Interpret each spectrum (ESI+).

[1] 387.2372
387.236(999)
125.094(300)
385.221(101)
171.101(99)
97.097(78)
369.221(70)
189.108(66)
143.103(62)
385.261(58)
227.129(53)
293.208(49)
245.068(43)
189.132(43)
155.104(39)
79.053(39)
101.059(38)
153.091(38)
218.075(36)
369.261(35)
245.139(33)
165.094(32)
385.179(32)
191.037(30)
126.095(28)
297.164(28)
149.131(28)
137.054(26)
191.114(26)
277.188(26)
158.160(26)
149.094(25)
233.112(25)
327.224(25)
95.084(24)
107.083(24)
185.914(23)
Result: Tentative composition C20H35O7+. Observed at 241 s.

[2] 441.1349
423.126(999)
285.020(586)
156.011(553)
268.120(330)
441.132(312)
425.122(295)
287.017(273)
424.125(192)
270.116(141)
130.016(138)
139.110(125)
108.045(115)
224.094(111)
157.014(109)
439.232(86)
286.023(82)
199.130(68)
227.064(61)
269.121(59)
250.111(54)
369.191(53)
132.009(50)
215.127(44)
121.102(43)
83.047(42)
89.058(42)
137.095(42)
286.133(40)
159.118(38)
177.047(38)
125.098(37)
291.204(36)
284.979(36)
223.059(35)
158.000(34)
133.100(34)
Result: Tentative composition C19H26ClN4O4S+. Confidence 0.61. Observed at 241 s.
Peak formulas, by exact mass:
  441.132: precursor
  285.020: C10H10ClN4O2S+
  268.120: C13H19ClN3O+
  227.064: C12H16ClS+
  156.011: C6H6NO2S+
  137.095: C9H13O+
  130.016: C4H5ClN3+
  108.045: C6H6NO+

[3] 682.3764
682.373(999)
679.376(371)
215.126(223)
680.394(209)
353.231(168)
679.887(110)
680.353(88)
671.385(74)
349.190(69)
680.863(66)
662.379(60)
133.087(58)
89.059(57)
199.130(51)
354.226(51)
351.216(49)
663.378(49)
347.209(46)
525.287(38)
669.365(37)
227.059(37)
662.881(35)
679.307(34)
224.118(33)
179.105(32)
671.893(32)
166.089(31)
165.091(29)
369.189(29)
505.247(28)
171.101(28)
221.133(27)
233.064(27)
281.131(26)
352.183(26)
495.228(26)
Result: By mass alone: 171.101 C9H15O3+, 165.091 C10H13O2+, 89.059 C4H9O2+. Possible markers: 89.059 (polyethylene glycol unit). Observed at 242 s.

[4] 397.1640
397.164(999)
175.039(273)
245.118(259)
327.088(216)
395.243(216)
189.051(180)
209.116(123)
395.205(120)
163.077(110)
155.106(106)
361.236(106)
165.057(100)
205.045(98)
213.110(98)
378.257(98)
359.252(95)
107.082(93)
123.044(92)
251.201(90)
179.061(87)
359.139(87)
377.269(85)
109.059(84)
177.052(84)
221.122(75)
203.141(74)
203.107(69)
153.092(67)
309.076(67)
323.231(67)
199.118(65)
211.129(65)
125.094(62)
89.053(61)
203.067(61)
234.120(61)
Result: Tentative composition C23H25O6+. This scan alone may not settle the call. Observed at 242 s.

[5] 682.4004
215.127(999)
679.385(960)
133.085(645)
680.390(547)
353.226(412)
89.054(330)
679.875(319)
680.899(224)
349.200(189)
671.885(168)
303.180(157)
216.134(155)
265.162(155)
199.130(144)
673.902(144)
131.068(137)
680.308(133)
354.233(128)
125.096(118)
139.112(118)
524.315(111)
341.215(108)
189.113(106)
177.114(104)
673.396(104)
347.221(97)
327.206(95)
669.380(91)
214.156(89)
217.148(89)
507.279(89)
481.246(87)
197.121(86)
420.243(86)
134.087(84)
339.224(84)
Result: By mass alone: 133.085 C6H13O3+, 125.096 C8H13O+. Possible markers: 133.085 (polyethylene glycol unit). Observed at 243 s.

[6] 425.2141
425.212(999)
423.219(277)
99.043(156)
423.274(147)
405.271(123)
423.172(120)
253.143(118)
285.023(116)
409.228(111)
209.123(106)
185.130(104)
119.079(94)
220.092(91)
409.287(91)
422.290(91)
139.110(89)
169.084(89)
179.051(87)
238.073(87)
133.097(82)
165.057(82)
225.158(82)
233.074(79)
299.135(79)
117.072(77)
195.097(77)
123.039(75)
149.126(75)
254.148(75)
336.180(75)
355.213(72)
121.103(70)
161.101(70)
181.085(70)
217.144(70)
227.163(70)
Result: Tentative composition C20H34NaO8+. The call may need more than this one scan. Observed at 244 s.

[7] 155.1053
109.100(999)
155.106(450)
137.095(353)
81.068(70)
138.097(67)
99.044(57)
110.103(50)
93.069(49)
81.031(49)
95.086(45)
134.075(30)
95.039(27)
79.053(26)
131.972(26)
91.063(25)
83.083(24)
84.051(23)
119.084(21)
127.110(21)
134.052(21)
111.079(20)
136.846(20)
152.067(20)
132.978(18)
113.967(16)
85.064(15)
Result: Neutral losses: H2O to 137.095, CH2O2 to 109.100. By mass alone: 99.044 C5H7O2+. Observed at 245 s.

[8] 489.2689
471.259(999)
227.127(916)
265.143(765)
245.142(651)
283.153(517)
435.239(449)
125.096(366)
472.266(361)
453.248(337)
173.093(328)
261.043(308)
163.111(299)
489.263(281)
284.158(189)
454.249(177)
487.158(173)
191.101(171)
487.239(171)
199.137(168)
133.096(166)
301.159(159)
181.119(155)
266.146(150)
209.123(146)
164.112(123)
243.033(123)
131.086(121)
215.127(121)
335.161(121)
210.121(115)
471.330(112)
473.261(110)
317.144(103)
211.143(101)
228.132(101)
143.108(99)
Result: Tentative composition C24H41O10+. Confidence 0.60. Observed at 247 s.
Peak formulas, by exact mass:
  489.263: precursor
  472.266: C24H40O9+•
  471.259: C24H39O9+ (H2O lost)
  453.248: C24H37O8+ (2 H2O lost)
  317.144: C11H25O10+
  283.153: C15H23O5+
  265.143: C15H21O4+
  243.033: C6H11O10+
  227.127: C12H19O4+
  215.127: C11H19O4+
  163.111: C11H15O+
  125.096: C8H13O+

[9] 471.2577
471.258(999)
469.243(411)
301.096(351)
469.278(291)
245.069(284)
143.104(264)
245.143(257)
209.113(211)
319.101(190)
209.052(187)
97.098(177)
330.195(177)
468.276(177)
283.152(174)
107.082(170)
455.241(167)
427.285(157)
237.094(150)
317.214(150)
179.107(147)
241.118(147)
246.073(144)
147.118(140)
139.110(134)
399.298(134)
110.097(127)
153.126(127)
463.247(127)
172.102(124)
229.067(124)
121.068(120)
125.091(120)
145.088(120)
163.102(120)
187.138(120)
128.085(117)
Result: Tentative composition C24H39O9+. This scan alone may not settle the call. Observed at 247 s.

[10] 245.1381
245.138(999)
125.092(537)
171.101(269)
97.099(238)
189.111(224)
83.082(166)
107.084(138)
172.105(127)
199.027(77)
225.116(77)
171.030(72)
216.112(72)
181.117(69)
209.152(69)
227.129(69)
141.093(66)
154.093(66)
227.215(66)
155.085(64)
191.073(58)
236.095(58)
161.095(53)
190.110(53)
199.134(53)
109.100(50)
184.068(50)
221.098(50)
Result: Ion C12H21O5+, likely [M+H]+ of C12H20O5; structure open. Observed at 248 s.

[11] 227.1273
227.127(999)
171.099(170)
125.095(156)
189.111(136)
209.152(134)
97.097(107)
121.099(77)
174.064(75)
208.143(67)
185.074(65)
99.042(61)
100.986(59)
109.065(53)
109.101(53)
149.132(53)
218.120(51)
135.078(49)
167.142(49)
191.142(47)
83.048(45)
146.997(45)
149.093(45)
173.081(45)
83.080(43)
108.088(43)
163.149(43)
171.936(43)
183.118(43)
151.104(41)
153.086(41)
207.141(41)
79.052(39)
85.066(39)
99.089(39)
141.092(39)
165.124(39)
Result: Tentative composition C12H19O4+. This scan alone may not settle the call. Observed at 251 s.

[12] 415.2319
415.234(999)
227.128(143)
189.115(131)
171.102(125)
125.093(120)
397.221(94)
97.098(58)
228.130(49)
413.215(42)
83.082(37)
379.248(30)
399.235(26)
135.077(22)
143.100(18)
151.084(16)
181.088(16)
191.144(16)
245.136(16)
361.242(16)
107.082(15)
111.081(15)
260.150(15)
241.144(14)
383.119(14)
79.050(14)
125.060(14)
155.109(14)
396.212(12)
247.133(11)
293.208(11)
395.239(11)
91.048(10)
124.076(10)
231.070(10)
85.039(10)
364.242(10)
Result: By mass alone: 125.060 C7H9O2+, 85.039 C3H5N2O+. Observed at 252 s.

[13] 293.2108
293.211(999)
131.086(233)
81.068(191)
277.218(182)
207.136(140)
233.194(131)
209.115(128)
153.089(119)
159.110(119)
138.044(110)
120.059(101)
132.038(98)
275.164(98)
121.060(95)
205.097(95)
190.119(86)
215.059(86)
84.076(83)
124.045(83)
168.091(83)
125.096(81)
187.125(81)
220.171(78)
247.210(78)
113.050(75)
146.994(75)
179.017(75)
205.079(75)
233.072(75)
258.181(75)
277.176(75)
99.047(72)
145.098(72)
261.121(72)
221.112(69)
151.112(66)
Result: Tentative composition C18H29O3+. Observed at 254 s.

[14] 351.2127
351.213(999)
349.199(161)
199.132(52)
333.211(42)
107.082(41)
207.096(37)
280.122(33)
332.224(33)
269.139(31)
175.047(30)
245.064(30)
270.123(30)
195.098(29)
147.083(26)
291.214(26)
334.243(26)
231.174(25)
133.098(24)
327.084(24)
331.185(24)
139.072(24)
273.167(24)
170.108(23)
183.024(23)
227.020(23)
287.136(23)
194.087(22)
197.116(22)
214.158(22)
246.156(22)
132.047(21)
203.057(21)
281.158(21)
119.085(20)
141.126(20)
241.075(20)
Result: Tentative composition C18H32NaO5+. This scan alone may not settle the call. Observed at 255 s.

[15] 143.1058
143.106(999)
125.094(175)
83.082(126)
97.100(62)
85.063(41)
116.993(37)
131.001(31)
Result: Neutral losses: H2O to 125.094, CH2O2 to 97.100. Observed at 255 s.

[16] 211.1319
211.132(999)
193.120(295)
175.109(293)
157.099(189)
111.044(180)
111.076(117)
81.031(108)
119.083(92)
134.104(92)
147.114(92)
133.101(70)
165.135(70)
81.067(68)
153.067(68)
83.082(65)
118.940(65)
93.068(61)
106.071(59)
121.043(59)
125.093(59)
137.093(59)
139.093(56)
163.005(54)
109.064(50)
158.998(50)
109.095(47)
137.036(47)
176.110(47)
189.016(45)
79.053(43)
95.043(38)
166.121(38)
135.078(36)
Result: Ion formula C12H19O3+; adduct and structure open. This scan alone may not settle the call. Observed at 256 s.
